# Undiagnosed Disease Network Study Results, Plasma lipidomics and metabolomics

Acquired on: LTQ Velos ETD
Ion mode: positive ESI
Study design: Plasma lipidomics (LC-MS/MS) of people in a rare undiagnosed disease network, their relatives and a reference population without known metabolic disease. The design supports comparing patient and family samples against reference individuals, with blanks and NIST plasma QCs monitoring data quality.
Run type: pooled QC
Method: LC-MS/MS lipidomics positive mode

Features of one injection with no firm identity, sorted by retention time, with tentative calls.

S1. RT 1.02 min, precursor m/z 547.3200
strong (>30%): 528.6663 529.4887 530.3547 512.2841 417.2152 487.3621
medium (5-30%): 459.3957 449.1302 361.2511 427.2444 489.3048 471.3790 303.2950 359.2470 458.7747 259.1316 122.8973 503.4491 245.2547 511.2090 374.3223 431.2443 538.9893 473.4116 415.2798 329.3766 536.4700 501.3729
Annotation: Losses from the precursor: H2O + NH3 to 512.2841, C5H8O4 to 415.2798.

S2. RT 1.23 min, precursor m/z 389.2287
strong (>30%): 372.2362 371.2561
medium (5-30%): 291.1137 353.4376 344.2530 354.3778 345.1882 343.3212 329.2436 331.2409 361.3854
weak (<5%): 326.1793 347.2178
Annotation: Ion formula probably C18H33N2O7+. Another ion of the same compound would help confirm this. Some main peaks are unassigned, so the spectrum may be mixed.

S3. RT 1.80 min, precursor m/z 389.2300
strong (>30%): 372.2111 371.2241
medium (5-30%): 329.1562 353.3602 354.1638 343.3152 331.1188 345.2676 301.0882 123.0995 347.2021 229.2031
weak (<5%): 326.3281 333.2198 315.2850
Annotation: Ion formula probably C21H34NaO5+. This scan alone may not settle the call. Some main peaks are unassigned, so the spectrum may be mixed.

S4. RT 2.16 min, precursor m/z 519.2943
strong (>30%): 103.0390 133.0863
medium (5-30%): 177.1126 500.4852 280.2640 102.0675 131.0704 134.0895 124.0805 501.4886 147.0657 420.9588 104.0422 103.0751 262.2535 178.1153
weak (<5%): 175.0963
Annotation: Fragments with one fitting formula: 133.0863 C6H13O3+, 103.0390 C4H7O3+. Commonly read as 133.0863 (polyethylene glycol unit), though other structures fit.

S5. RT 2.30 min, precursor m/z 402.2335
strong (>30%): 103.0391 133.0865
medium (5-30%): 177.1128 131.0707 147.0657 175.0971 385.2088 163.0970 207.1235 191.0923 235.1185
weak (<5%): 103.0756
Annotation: Losses from the precursor: NH3 to 385.2088. Candidate ion formulas, none certain: C16H36NO10+ (94% of fragment height). The first would be C16H32O10 as [M+NH4]+. Under C16H36NO10+: main product ions: 385.2088 C16H33O10+, 207.1235 C9H19O5+, 191.0923 C8H15O5+, 177.1128 C8H17O4+, 175.0971 C8H15O4+, 163.0970 C7H15O4+, 147.0657 C6H11O4+, 133.0865 C6H13O3+, 131.0707 C6H11O3+, 103.0756 C5H11O2+, 103.0391 C4H7O3+.

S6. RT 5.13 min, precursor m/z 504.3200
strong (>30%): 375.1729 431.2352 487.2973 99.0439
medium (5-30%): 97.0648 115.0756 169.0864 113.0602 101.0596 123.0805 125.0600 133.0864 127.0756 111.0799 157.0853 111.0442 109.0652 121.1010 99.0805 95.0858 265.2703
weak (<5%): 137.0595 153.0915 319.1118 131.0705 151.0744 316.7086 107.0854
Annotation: Fragments with one fitting formula: 133.0864 C6H13O3+, 127.0756 C7H11O2+, 125.0600 C7H9O2+, 121.1010 C9H13+, 115.0756 C6H11O2+, 113.0602 C6H9O2+, 109.0652 C7H9O+, 95.0858 C7H11+. Candidate ion formulas, none certain: C31H42N3O3+ (100% of fragment height).

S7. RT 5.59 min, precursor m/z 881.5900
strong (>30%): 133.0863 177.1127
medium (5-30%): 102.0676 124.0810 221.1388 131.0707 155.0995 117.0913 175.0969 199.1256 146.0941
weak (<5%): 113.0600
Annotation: Ion formula probably C44H85N2O15+. Another ion of the same compound would help confirm this.
Peaks: m/z 221.1388 C10H21O5+ | m/z 177.1127 C8H17O4+ | m/z 175.0969 C8H15O4+ | m/z 133.0863 C6H13O3+ | m/z 131.0707 C6H11O3+ | m/z 117.0913 C6H13O2+ | m/z 113.0600 C6H9O2+

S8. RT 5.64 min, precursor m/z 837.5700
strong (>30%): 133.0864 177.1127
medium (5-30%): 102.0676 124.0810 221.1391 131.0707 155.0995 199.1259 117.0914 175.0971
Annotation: Ion formula probably C42H81N2O14+. Another ion of the same compound would help confirm this.
Peaks: m/z 221.1391 C10H21O5+ | m/z 177.1127 C8H17O4+ | m/z 175.0971 C8H15O4+ | m/z 133.0864 C6H13O3+ | m/z 131.0707 C6H11O3+ | m/z 117.0914 C6H13O2+

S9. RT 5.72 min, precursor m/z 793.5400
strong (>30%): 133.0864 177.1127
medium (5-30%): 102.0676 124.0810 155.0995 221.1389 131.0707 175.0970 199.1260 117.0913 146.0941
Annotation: Ion formula probably C40H77N2O13+. Another ion of the same compound would help confirm this.
Peaks: m/z 221.1389 C10H21O5+ | m/z 177.1127 C8H17O4+ | m/z 175.0970 C8H15O4+ | m/z 133.0864 C6H13O3+ | m/z 131.0707 C6H11O3+ | m/z 117.0913 C6H13O2+

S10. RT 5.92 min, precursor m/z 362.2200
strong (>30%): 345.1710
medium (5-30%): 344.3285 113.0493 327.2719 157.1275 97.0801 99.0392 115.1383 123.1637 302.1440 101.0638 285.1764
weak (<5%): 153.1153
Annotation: The ion is C17H32NO7+. This scan alone may not settle the call. Some main peaks are unassigned, so the spectrum may be mixed.

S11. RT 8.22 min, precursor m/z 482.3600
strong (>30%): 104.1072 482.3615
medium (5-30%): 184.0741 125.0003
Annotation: Likely the lipid LPC O-16:0 (C24H52NO6P, [M+H]+).
Peaks: m/z 482.3615 C24H53NO6P+ precursor | m/z 184.0741 C5H15NO4P+ | m/z 125.0003 C2H6O4P+ | m/z 104.1072 C5H14NO+

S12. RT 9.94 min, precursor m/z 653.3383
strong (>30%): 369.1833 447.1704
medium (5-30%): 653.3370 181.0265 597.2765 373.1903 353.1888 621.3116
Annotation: Losses from the precursor: C4H8 to 597.2765. Candidate ion formulas, none certain: C34H55O8P2+ (93% of fragment height).

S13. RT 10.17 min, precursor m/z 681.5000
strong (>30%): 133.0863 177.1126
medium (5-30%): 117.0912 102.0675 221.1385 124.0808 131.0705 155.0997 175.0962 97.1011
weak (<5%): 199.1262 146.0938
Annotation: Fragments with one fitting formula: 133.0863 C6H13O3+, 131.0705 C6H11O3+, 97.1011 C7H13+. Commonly read as 133.0863 (polyethylene glycol unit), though other structures fit.

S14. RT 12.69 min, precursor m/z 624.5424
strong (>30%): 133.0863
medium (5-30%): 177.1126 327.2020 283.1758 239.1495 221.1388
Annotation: Ion formula probably C34H74NO8+.
Structure candidates for C34H70O8 [M+NH4]+, most likely first: CCCCCCCCCCOCCOCCOCCOCCOCCOCCOCCOCCCCCCCCCC 29% | not listed 71%
Peaks: m/z 327.2020 C14H31O8+ | m/z 283.1758 C12H27O7+ | m/z 239.1495 C10H23O6+

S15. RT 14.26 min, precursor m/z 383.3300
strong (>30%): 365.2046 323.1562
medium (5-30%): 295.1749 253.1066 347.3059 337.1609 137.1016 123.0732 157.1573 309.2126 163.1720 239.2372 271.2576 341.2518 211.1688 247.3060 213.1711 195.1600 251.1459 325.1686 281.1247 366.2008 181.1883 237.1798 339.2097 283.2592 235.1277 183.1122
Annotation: Ion formula probably C27H43O+. This scan alone may not settle the call.

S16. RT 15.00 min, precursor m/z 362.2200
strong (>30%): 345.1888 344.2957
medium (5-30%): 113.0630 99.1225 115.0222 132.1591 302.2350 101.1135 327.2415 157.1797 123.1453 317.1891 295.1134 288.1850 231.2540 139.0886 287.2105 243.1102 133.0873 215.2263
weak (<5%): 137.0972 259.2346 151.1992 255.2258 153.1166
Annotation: The ion is C17H32NO7+. This scan alone may not settle the call.

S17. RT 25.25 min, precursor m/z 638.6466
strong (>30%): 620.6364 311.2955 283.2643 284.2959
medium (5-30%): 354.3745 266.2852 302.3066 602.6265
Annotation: Likely the lipid Cer 41:0;O2 (C41H83NO3, [M+H]+).
Peaks: m/z 620.6364 C41H82NO2+ (H2O lost) | m/z 602.6265 C41H80NO+ (2 H2O lost) | m/z 354.3745 C23H48NO+ | m/z 311.2955 C20H39O2+ | m/z 302.3066 C18H40NO2+ | m/z 284.2959 C18H38NO+ | m/z 283.2643 C18H35O2+ | m/z 266.2852 C18H36N+

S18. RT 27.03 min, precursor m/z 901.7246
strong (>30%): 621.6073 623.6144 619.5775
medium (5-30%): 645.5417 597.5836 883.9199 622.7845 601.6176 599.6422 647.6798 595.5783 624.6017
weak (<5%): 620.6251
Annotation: The ion is C57H98NaO6+. Likely class: Glycerolipids. This scan alone may not settle the call.
Peaks: m/z 645.5417 C39H74NaO5+ | m/z 619.5775 C42H76NaO+ | m/z 597.5836 C38H77O4+ | m/z 595.5783 C40H76NaO+

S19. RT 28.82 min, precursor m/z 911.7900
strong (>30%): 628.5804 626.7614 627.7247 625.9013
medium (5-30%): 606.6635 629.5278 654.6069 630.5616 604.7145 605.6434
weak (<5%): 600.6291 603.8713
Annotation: Ion formula probably C57H106NaO6+. The selected precursor is its M+2 isotope peak.

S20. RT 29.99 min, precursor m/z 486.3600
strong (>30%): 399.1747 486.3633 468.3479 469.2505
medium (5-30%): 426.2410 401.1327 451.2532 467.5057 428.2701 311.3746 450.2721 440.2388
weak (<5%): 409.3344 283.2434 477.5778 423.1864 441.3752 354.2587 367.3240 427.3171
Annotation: Ion formula probably C30H48NO4+. This scan alone may not settle the call.
